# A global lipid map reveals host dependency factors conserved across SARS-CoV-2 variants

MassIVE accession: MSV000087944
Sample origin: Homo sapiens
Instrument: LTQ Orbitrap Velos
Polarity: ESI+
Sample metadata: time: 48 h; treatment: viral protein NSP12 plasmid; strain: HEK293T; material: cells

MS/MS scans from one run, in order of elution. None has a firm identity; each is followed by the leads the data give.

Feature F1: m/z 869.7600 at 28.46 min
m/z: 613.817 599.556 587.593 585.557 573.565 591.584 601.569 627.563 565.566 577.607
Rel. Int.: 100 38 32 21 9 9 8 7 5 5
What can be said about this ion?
Tentative composition C56H101O6+. This scan alone may not settle the call.

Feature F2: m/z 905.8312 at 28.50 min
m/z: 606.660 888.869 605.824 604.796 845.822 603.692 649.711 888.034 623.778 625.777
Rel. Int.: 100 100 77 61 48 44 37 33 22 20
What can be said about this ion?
Tentative composition C56H109N2O6+. This ion alone may not settle the call.

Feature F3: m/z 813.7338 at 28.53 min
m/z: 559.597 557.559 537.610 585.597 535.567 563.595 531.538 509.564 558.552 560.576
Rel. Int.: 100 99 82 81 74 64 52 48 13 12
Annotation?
Tentative composition C51H98NaO5+. This ion alone may not settle the call.
